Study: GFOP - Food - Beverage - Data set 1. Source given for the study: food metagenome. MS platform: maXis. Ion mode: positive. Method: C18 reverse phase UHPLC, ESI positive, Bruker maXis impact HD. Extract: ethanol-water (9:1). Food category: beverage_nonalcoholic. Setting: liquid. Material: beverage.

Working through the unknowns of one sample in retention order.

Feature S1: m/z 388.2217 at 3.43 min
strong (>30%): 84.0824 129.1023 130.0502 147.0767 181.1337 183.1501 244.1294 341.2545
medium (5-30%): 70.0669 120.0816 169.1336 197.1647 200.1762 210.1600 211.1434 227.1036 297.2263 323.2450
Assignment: By mass alone: 130.0502 C5H8NO3+, 120.0816 C8H10N+. Possible markers: 120.0816 (phenylalanine immonium). Formula: undetermined. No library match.

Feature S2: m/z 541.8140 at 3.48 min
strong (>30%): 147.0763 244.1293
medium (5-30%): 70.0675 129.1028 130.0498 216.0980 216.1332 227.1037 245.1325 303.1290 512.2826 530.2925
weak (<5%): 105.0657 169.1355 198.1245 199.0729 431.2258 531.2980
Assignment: By mass alone: 147.0763 C5H11N2O3+, 130.0498 C5H8NO3+, 129.1028 C6H13N2O+. Formula: undetermined. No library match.

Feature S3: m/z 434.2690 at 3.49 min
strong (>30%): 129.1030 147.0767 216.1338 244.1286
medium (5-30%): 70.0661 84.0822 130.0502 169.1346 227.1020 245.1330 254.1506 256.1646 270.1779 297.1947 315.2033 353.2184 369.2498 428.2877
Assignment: By mass alone: 169.1346 C9H17N2O+, 130.0502 C5H8NO3+, 129.1030 C6H13N2O+, 70.0661 C4H8N+. Possible markers: 70.0661 (proline immonium). Formula: undetermined. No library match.

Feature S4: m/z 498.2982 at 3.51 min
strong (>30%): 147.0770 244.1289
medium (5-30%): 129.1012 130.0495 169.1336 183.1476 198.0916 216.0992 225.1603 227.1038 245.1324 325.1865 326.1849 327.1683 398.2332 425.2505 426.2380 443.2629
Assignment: By mass alone: 130.0495 C5H8NO3+. Formula: undetermined. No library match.

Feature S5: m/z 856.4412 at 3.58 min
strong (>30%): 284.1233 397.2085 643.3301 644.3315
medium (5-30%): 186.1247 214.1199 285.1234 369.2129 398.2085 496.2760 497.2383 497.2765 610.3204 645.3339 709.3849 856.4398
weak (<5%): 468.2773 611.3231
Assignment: C37H62N9O14+; most likely C37H61N9O14 as [M+H]+. No structure assigned.
Peak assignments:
856.4398 C37H62N9O14+ precursor
285.1234 C16H17N2O3+
284.1233 C12H18N3O5+
Chance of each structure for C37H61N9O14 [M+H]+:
CCC(C)C(NC(=O)C(CCC(=O)O)NC(=O)CNC(=O)C1CCCN1C(=O)C(NC(=O)C(N)CC(N)=O)C(C)C)C(=O)NC(C(=O)NC(CCC(=O)O)C(=O)O)C(C)C (in silico), p=7%
CC(C)CC(NC(=O)C(CCC(=O)O)NC(=O)CNC(=O)C1CCCN1C(=O)C(NC(=O)C(N)CC(N)=O)C(C)C)C(=O)NC(C(=O)NC(CCC(=O)O)C(=O)O)C(C)C (in silico), p=4%
not listed, p=89%

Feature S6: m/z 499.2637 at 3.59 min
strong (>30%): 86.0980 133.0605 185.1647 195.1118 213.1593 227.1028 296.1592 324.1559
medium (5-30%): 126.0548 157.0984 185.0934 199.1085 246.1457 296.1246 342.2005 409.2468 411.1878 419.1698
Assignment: Formula: undetermined. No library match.

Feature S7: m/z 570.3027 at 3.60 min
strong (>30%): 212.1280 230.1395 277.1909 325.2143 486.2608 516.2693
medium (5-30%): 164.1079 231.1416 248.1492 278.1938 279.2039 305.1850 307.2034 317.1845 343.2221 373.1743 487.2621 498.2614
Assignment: Neutral losses: 3 H2O to 516.2693. By mass alone: 164.1079 C10H14NO+. Formula: undetermined. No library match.

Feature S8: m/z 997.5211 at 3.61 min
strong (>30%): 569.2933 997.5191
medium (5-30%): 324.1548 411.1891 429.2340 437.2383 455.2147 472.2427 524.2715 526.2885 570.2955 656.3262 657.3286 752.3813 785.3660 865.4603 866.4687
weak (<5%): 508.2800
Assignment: Ion formula probably C42H74N10NaO16+. Another ion of the same compound would help confirm this.

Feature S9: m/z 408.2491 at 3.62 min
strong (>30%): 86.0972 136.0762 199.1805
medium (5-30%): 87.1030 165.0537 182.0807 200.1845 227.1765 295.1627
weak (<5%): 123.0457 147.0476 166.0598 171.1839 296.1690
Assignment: [M+H]+ of C21H33N3O5; a weak lead is Ile-Ile-Tyr, CCC(C)C(N)C(=O)NC(C(=O)NC(Cc1ccc(O)cc1)C(=O)O)C(C)CC or something close to it.
Peak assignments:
227.1765 C12H23N2O2+
199.1805 C11H23N2O+
182.0807 C9H12NO3+
165.0537 C9H9O3+
136.0762 C8H10NO+
86.0972 C5H12N+
Chance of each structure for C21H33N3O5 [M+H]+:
Ile-Ile-Tyr, CCC(C)C(N)C(=O)NC(C(=O)NC(Cc1ccc(O)cc1)C(=O)O)C(C)CC, p=14%
Ile-Leu-Tyr, CCC(C)C(N)C(=O)NC(CC(C)C)C(=O)NC(Cc1ccc(O)cc1)C(=O)O, p=8%
Leu-Leu-Tyr, CC(C)CC(N)C(=O)NC(CC(C)C)C(=O)NC(Cc1ccc(O)cc1)C(=O)O, p=6%
Leu-Ile-Tyr, CCC(C)C(NC(=O)C(N)CC(C)C)C(=O)NC(Cc1ccc(O)cc1)C(=O)O, p=6%
not listed, p=66%

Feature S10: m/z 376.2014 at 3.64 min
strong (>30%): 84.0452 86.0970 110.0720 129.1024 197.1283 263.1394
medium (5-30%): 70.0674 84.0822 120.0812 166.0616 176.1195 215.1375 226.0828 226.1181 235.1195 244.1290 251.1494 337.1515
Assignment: By mass alone: 120.0812 C8H10N+, 86.0970 C5H12N+, 84.0452 C4H6NO+. Possible markers: 120.0812 (phenylalanine immonium), 86.0970 (leucine or isoleucine immonium), 84.0452 (glutamate or glutamine fragment). Formula: undetermined. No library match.

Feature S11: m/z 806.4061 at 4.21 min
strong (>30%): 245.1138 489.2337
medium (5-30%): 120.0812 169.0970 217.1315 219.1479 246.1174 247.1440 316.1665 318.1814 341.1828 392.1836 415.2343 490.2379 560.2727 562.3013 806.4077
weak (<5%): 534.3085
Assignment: [M+H]+ of C41H55N7O10; a weak lead is CC(NC(=O)C(NC(=O)C(N)Cc1ccccc1)C(C)C)C(=O)N1CCCC1C(=O)NC(Cc1ccccc1)C(=O)N1CCCC1C(=O)NC(CCC(=O)O)C(=O)O or something close to it. A better scan would help confirm this.
Peak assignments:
806.4077 C41H56N7O10+ precursor
489.2337 C24H33N4O7+
318.1814 C17H24N3O3+
316.1665 C17H22N3O3+
247.1440 C14H19N2O2+
169.0970 C8H13N2O2+
120.0812 C8H10N+
Chance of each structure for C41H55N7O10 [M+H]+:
CC(NC(=O)C(NC(=O)C(N)Cc1ccccc1)C(C)C)C(=O)N1CCCC1C(=O)NC(Cc1ccccc1)C(=O)N1CCCC1C(=O)NC(CCC(=O)O)C(=O)O, p=53%
not listed, p=47%

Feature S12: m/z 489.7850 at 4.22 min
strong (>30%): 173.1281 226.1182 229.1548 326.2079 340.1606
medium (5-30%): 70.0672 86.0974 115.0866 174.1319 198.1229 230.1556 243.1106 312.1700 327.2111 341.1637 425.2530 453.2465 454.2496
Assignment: By mass alone: 115.0866 C5H11N2O+, 86.0974 C5H12N+. Formula: undetermined. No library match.

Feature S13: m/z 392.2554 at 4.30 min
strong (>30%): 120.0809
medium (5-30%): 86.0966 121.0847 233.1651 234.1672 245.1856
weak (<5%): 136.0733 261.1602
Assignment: [M+H]+ of C21H33N3O4; a weak lead is Phe-Leu-Ile, CCC(C)C(NC(=O)C(CC(C)C)NC(=O)C(N)Cc1ccccc1)C(=O)O or something close to it. Likely class: Polypeptides.
Peak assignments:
245.1856 C12H25N2O3+
233.1651 C14H21N2O+
120.0809 C8H10N+
86.0966 C5H12N+

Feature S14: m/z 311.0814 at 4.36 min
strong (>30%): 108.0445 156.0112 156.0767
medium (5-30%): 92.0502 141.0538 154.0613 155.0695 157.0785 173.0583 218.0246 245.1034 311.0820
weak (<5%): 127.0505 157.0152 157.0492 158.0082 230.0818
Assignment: [M+H]+ of C12H14N4O4S, probably Sulfadimethoxine, COc1cc(NS(=O)(=O)c2ccc(N)cc2)nc(OC)n1.
Peak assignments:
311.0820 C12H15N4O4S+ precursor
245.1034 C12H13N4O2+ (loss of H2O2S)
156.0767 C6H10N3O2+ from *Nc1cc(OC)nc(OC)n1
156.0112 C6H6NO2S+ from *S(=O)(=O)c1ccc(N)cc1
155.0695 C8H11O3+
154.0613 C6H8N3O2+ from *Nc1cc(OC)nc(OC)n1
141.0538 C7H9O3+
127.0505 C5H7N2O2+
108.0445 C6H6NO+
92.0502 C6H6N+ from *c1ccc(N)cc1
Chance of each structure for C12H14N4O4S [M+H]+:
Sulfadimethoxine, COc1cc(NS(=O)(=O)c2ccc(N)cc2)nc(OC)n1, p=79%
sulphamoprine, COc1cc(OC)nc(NS(=O)(=O)c2ccc(N)cc2)n1, p=9%
Sulfadoxine, COc1ncnc(NS(=O)(=O)c2ccc(N)cc2)c1OC, p=5%
not listed, p=7%

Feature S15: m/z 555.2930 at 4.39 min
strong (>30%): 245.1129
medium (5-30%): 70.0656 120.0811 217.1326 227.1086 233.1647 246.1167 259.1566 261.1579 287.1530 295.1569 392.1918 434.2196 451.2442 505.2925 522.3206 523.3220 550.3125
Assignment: By mass alone: 120.0811 C8H10N+, 70.0656 C4H8N+. Possible markers: 120.0811 (phenylalanine immonium). Formula: undetermined. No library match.

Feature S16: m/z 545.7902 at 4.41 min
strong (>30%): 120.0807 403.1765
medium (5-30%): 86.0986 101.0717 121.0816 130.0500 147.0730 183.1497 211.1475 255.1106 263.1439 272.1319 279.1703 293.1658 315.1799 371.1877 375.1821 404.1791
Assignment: By mass alone: 130.0500 C5H8NO3+, 120.0807 C8H10N+, 101.0717 C4H9N2O+. Possible markers: 120.0807 (phenylalanine immonium). Formula: undetermined. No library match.

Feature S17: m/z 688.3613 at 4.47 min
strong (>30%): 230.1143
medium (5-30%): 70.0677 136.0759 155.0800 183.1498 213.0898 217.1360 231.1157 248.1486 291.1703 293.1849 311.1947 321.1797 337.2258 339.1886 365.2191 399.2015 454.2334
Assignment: Formula: undetermined. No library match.

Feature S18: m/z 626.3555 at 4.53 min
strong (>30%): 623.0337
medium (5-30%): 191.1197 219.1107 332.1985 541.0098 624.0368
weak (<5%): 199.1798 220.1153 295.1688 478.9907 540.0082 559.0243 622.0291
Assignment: C33H48N5O7+; most likely C33H47N5O7 as [M+H]+. No structure assigned. Some main peaks are unassigned, so the spectrum may be mixed.

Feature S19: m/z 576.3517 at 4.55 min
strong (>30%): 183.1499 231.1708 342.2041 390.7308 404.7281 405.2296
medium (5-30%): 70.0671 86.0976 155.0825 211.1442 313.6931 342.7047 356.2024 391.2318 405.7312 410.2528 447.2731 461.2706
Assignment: Ion formula probably C28H46N7O6+. The call may need more than this one scan.
Peak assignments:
231.1708 C11H23N2O3+
211.1442 C11H19N2O2+
183.1499 C10H19N2O+
155.0825 C7H11N2O2+

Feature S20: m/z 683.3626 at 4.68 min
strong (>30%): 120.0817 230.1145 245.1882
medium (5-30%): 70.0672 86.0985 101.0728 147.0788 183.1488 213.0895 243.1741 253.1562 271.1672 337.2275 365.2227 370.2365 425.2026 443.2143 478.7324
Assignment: By mass alone: 120.0817 C8H10N+. Possible markers: 120.0817 (phenylalanine immonium). Formula: undetermined. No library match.

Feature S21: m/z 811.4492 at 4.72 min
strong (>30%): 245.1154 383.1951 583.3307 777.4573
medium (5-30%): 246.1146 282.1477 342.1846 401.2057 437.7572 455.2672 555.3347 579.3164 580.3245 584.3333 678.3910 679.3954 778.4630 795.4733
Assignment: Composition C42H67O15+; not identified further. A better scan would help confirm this.

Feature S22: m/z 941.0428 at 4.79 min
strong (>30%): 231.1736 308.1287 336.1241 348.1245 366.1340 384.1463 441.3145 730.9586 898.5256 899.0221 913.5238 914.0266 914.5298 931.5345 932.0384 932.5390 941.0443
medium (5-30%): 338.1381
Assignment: Formula: undetermined. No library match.

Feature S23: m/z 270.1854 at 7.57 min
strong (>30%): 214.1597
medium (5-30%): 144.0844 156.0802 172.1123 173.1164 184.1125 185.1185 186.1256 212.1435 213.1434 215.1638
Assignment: C18H24NO+; most likely C18H23NO as [M+H]+. No structure assigned.
Peak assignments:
214.1597 C15H20N+ (loss of C3H4O)
212.1435 C15H18N+ (loss of C3H6O)
184.1125 C13H14N+ (loss of C5H10O)
172.1123 C12H14N+ (loss of C6H10O)
156.0802 C11H10N+

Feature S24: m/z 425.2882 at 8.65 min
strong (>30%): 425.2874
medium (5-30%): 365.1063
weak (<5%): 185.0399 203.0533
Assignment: Ion formula probably C22H42NaO6+. Another ion of the same compound would help confirm this.

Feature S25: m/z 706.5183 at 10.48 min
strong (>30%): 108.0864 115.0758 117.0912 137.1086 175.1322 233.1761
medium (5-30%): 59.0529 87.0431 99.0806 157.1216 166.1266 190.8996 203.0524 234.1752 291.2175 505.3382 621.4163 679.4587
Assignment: By mass alone: 117.0912 C6H13O2+, 115.0758 C6H11O2+, 87.0431 C4H7O2+. Formula: undetermined. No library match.
